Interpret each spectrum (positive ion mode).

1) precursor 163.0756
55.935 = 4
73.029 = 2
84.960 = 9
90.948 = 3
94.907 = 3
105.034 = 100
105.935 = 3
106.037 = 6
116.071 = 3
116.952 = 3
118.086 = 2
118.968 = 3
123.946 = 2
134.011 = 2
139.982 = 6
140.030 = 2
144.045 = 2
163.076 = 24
Ion formula probably C10H11O2+. May be an in-source fragment. Confidence 0.88. Elutes at 0.1 min.

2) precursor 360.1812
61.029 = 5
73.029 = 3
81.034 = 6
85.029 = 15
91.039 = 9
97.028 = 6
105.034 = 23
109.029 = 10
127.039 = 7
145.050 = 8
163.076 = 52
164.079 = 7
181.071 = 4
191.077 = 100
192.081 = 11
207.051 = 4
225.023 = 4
The ion is C20H26NO5+. This scan alone may not settle the call. Elutes at 0.2 min.

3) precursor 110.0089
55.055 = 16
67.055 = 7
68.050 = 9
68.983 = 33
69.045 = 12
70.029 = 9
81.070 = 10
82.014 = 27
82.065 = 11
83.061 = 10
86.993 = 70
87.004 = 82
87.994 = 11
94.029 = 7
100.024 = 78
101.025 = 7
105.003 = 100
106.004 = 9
Probably not a sample metabolite as such: magnesium adduct ion, MgC3H4NO2+. Confidence 0.96. Elutes at 0.4 min.

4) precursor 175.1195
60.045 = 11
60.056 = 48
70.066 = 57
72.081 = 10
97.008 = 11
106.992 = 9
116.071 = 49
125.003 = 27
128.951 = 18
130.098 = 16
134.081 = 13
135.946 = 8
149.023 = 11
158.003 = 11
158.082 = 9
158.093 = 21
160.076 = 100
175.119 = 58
Mass differences fit NH3 to 158.093, CH3NO to 130.098. Fragments: 158.093 C6H12N3O2+, 130.098 C5H12N3O+, 116.071 C5H10NO2+, 72.081 C4H10N+, 70.066 C4H8N+, 60.045 C2H6NO+. The ion is C6H15N4O2+. Class: Carboxylic acids and derivatives. Confidence 1.00. Elutes at 0.5 min.

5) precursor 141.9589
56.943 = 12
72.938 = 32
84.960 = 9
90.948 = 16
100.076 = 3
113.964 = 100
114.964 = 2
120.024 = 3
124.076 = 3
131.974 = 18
Reads as inorganic or metal-containing ion. Confidence 0.80. Elutes at 0.5 min.

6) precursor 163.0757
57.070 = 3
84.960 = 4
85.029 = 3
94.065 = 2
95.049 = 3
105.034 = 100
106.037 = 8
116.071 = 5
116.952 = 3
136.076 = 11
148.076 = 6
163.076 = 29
The ion is C10H11O2+. This scan alone may not settle the call. Confidence 0.98. Elutes at 0.6 min.
Structure candidates for C10H10O2 [M+H]+, most likely first: Benzoylacetone, CC(=O)CC(=O)c1ccccc1 (0.23); Allyl benzoate, C=CCOC(=O)c1ccccc1 (0.06); prop-1-en-2-yl benzoate, C=C(C)OC(=O)c1ccccc1 (0.05); something else (0.66)

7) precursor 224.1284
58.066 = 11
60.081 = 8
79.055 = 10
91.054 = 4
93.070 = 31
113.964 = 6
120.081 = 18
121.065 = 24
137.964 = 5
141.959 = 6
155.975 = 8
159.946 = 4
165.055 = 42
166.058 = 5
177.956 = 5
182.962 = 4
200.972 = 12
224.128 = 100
Mass differences fit C3H9N to 165.055. Fragment formulas: 165.055 C9H9O3+, 121.065 C8H9O+, 93.070 C7H9+. Ion formula probably C12H18NO3+. Confidence 0.52. Elutes at 0.6 min.

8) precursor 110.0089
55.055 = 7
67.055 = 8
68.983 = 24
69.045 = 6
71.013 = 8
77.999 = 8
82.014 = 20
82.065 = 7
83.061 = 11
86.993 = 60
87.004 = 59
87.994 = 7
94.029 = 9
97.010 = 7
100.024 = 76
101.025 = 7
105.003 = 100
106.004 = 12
Probably not a sample metabolite as such: magnesium adduct ion, MgC3H4NO2+. Confidence 0.96. Elutes at 0.6 min.

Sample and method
Species: Mus musculus
Instrument: Q Exactive
Method: C18 positive mode DDA Q Exactive
Material: feces
Project: Maternal Infant Mouse Antibiotics
MassIVE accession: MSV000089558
